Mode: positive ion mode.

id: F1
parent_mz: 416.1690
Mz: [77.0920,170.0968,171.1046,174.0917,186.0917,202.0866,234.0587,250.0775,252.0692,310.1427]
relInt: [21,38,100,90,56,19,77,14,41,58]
Not annotated. Observed at 814 s.

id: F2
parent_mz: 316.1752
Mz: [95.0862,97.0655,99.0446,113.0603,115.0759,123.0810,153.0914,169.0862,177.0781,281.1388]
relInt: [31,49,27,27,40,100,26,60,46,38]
assignment: ["C7H11+","C6H9O+","C5H7O2+","C6H9O2+","C6H11O2+","C8H11O+","C9H13O2+","C9H13O3+",null,"C15H21O5+"]
Best ion formula, uncertain: C15H26NO6+. Observed at 814 s.

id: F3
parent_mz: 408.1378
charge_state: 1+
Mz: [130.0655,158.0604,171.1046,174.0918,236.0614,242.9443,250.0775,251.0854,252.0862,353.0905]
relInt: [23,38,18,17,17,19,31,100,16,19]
assignment: ["C9H8N+","C10H8NO+",null,null,null,null,"C12H14N2O2S+•","C12H15N2O2S+",null,null]
Likely formula C22H21N3O3S ([M+H]+, ion C22H22N3O3S+). Observed at 814 s.

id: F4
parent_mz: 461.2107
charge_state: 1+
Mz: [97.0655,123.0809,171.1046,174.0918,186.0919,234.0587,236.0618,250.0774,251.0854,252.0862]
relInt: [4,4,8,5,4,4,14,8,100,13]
Candidate ion formulas, none certain: C24H33N2O5S+ 0.61. If right, neutral C24H32N2O5S, [M+H]+. Assuming C24H33N2O5S+: assigned ions: 251.0854 C12H15N2O2S+, 186.0919 C12H12NO+. Observed at 815 s.

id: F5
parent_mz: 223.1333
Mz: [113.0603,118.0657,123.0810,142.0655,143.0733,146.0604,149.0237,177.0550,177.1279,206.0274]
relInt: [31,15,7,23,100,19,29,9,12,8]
Best ion formula, uncertain: C13H19O3+. Much of the strong signal is not assigned to this ion. Observed at 815 s.

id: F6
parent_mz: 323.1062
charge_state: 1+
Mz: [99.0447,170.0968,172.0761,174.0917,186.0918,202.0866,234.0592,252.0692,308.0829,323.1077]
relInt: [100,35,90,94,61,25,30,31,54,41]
assignment: ["C5H7O2+",null,"C11H10NO+",null,"C12H12NO+","C12H12NO2+","C12H12NO2S+","C12H14NO3S+","C14H16N2O4S+•","C15H19N2O4S+ precursor"]
Likely formula C15H18N2O4S ([M+H]+, ion C15H19N2O4S+). Likely class: Naphthalenes. A better scan would help confirm this. Observed at 816 s.
Chance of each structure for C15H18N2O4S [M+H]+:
- CN(C)c1cccc2c(S(=O)(=O)N(C)CC(=O)O)cccc12 0.33
- CC(NS(=O)(=O)c1cccc2c(N(C)C)cccc12)C(=O)O 0.16
- other 0.51

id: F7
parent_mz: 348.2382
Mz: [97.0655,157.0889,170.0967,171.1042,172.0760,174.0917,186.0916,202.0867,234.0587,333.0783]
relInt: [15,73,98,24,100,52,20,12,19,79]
By mass alone: 97.0655 C6H9O+. Observed at 816 s.

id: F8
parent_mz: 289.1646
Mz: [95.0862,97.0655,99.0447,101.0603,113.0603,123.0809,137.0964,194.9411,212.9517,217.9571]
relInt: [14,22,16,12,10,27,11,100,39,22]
By mass alone: 123.0809 C8H11O+, 113.0603 C6H9O2+, 101.0603 C5H9O2+, 99.0447 C5H7O2+, 97.0655 C6H9O+, 95.0862 C7H11+. Observed at 816 s.

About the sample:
Source given for the study: environmental samples
Study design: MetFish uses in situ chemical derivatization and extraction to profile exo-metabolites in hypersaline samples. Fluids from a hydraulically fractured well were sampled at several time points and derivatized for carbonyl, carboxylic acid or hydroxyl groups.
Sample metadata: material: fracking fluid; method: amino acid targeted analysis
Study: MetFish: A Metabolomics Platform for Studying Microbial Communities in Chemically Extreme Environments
